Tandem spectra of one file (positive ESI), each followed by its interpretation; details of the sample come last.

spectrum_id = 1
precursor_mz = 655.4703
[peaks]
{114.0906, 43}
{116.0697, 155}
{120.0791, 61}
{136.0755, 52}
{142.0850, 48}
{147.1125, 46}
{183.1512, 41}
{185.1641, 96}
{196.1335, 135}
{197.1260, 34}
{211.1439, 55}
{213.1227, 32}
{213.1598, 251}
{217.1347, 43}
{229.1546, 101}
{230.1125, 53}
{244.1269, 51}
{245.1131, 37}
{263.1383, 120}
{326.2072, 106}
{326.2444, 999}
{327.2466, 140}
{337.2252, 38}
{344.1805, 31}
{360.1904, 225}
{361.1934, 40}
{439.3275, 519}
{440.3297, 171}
Likely formula C33H62N6O7 ([M+H]+, ion C33H63N6O7+). (p = 0.84). tR 379 s.
Fragment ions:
114.0906 = C6H12NO+
116.0697 = C5H10NO2+
136.0755 = C8H10NO+
142.0850 = C7H12NO2+
147.1125 = C6H15N2O2+
185.1641 = C10H21N2O+
196.1335 = C11H18NO2+
211.1439 = C11H19N2O2+
213.1598 = C11H21N2O2+
217.1347 = C13H17N2O+
229.1546 = C11H21N2O3+
230.1125 = C9H16N3O4+
244.1269 = C10H18N3O4+
439.3275 = C23H43N4O4+

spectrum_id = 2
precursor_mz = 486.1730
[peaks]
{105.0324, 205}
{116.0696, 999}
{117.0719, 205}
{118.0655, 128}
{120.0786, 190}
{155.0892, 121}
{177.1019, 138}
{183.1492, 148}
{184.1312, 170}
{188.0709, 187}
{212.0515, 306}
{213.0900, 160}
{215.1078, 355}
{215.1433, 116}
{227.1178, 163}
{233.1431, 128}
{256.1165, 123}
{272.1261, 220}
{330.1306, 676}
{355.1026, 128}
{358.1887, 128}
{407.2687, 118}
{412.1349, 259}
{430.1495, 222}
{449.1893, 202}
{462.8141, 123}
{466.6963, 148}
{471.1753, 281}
Low-mass fragments fit 116.0696 C5H10NO2+. tR 398 s.

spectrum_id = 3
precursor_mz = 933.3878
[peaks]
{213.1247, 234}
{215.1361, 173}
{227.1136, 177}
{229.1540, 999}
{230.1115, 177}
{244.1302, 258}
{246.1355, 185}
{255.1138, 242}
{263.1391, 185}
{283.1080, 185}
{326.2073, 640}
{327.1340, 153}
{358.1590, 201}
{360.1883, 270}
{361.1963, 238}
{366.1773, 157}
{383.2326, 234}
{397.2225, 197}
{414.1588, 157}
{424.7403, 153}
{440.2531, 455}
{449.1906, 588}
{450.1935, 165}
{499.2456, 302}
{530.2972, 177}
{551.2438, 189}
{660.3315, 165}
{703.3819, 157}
Best ion formula, uncertain: C44H61N4O18+. This scan alone may not settle the call. (p = 0.87). tR 400 s.
Fragment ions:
215.1361 = C10H19N2O3+
229.1540 = C11H21N2O3+
230.1115 = C9H16N3O4+

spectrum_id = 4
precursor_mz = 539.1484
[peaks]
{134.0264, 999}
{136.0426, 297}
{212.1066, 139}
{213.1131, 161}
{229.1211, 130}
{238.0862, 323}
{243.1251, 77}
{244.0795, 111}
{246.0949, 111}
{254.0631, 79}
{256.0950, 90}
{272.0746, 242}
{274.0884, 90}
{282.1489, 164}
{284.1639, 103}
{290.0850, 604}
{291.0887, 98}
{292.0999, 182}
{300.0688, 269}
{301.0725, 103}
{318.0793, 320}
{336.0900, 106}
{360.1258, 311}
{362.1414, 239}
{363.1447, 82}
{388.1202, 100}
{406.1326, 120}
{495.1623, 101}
Neutral losses: CO2 to 495.1623. tR 408 s.

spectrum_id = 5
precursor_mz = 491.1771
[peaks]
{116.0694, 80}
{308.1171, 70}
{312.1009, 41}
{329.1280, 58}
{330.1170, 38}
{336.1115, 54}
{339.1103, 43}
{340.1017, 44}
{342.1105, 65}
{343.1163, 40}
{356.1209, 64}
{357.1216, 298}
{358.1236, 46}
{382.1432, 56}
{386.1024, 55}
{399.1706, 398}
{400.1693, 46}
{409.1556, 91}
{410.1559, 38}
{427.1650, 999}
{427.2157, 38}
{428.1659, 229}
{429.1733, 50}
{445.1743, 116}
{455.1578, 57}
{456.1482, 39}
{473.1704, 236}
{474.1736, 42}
Neutral losses: H2O to 473.1704, CH2O2 to 445.1743, CH2O2 + H2O to 427.1650. Ranked ion formulas (unconfirmed): C27H27N2O7+ 0.61. The first would be C27H26N2O7 as [M+H]+. Assuming C27H27N2O7+: fragment formulas: 473.1704 C27H25N2O6+, 455.1578 C27H23N2O5+, 445.1743 C26H25N2O5+, 427.1650 C26H23N2O4+, 409.1556 C26H21N2O3+, 399.1706 C25H23N2O3+, 386.1024 C23H16NO5+, 382.1432 C25H20NO3+, 357.1216 C22H17N2O3+, 343.1163 C19H19O6+, 342.1105 C22H16NO3+, 339.1103 C22H15N2O2+, 312.1009 C21H14NO2+, 116.0694 C5H10NO2+. tR 415 s.

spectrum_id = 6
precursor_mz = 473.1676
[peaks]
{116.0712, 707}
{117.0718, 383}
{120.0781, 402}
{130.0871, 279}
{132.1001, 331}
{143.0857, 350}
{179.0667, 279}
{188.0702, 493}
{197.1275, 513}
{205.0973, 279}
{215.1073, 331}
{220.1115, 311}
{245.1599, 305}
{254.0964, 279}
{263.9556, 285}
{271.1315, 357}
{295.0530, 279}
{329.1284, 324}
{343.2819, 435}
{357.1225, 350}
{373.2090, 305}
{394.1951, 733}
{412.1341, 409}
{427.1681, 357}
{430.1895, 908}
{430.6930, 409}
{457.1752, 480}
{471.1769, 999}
Low-mass fragments fit 130.0871 C6H12NO2+, 116.0712 C5H10NO2+. tR 416 s.

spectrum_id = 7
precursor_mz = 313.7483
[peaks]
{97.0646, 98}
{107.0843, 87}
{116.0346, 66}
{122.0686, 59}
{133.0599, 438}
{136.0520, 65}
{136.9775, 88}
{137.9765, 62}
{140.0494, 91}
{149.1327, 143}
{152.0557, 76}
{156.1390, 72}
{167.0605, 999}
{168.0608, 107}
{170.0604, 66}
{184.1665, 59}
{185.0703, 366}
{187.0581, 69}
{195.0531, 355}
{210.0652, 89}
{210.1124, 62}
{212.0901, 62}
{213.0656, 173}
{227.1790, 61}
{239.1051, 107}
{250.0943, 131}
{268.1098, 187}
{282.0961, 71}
Unknown. tR 417 s.

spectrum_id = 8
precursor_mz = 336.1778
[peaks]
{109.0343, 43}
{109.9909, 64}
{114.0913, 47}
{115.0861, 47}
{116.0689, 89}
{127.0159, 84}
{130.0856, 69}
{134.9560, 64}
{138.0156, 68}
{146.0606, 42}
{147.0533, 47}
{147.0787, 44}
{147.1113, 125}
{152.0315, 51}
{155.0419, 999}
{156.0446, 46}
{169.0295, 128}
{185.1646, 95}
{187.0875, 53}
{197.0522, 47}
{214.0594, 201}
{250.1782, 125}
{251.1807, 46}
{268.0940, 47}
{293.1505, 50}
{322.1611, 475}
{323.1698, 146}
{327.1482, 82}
Neutral losses: C3H2O3 to 250.1782. Low-mass fragments fit 116.0689 C5H10NO2+. tR 425 s.

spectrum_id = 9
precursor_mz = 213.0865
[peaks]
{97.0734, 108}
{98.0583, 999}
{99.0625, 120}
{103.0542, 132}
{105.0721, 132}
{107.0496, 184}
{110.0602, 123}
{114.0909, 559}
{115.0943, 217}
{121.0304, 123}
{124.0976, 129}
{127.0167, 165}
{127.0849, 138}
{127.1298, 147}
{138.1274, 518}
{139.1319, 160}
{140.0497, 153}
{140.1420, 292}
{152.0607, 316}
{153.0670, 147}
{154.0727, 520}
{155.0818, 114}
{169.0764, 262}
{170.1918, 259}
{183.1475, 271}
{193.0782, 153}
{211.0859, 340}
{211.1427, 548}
Unassigned. tR 429 s.

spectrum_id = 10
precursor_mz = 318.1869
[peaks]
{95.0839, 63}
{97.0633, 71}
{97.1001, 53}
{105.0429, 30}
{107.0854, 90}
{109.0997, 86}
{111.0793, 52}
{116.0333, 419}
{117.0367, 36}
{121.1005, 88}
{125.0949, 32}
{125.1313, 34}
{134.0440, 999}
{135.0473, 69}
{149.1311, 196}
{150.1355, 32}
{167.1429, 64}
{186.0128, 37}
Likely formula C15H27NO6 ([M+H]+, ion C15H28NO6+). Class: Carboxylic acids and derivatives. (p = 0.88). tR 441 s.
Possible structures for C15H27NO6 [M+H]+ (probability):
19% 3-hydroxyundecanoyl aspartic acid, CCCCCCCCC(O)CC(=O)NC(CC(=O)O)C(=O)O (in silico)
81% none of these
Fragment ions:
95.0839 = C7H11+
97.0633 = C6H9O+
97.1001 = C7H13+
107.0854 = C8H11+
109.0997 = C8H13+
111.0793 = C7H11O+
116.0333 = C4H6NO3+
121.1005 = C9H13+ loss of C6H15NO6
134.0440 = C4H8NO4+ loss of C11H20O2
149.1311 = C11H17+ loss of C4H11NO6
167.1429 = C11H19O+ loss of C4H9NO5

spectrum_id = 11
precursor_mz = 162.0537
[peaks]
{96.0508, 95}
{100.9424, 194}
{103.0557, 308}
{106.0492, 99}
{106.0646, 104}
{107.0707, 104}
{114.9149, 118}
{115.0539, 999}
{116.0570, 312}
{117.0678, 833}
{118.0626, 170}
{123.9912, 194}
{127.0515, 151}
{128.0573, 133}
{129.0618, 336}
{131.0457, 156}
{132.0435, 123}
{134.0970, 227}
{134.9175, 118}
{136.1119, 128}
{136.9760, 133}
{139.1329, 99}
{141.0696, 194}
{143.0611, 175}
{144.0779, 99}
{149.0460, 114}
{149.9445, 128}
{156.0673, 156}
Best ion formula, uncertain: C9H8NO2+. Much of the strong signal is not assigned to this ion. tR 442 s.

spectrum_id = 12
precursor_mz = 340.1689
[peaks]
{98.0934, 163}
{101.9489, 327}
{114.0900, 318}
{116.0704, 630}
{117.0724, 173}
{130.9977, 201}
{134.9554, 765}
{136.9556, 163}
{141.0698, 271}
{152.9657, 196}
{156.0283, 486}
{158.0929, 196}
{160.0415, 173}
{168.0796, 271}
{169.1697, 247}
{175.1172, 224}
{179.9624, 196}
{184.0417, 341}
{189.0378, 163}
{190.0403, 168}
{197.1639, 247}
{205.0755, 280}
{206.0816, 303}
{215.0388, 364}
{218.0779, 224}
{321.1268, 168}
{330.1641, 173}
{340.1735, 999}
Best ion formula, uncertain: C15H27NNaO6+. Another ion of the same compound would help confirm this. tR 443 s.

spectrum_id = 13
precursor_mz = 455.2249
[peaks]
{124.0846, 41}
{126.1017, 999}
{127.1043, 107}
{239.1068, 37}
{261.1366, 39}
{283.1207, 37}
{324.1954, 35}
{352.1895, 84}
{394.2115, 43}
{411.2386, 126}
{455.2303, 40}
Neutral losses: CO2 to 411.2386. Ranked ion formulas (unconfirmed): C24H31N4O5+ 0.08. tR 445 s.

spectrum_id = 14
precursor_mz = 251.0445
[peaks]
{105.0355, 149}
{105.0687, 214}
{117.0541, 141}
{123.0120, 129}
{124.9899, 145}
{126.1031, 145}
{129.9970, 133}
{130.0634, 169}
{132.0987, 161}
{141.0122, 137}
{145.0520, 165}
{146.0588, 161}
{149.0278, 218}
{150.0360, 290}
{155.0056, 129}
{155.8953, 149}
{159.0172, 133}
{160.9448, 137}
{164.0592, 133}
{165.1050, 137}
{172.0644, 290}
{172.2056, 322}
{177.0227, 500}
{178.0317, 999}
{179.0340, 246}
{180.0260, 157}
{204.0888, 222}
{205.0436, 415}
No confident match or formula. tR 455 s.

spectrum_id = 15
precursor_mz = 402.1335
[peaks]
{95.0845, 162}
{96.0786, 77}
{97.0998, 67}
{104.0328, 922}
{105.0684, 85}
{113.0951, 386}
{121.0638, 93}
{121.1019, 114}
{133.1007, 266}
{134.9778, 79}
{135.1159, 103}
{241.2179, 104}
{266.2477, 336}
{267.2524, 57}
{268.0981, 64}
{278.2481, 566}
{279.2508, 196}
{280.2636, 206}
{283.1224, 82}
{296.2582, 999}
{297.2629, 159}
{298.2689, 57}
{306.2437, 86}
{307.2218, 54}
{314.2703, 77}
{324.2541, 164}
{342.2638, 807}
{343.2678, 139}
Low-mass fragments fit 121.1019 C9H13+, 104.0328 C3H6NO3+, 97.0998 C7H13+. tR 463 s.

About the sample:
Source: Photorhabdus or Xenorhabdus
MS platform: impact
Study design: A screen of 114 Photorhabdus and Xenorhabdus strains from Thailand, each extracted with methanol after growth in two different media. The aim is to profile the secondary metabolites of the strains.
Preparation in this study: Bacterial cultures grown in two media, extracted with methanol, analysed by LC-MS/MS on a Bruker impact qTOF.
Run details: method: Bruker impact qTOF LC-MS/MS; material: bacterial culture extract; extract: methanol
Title: PhotoXeno Thai screen
MassIVE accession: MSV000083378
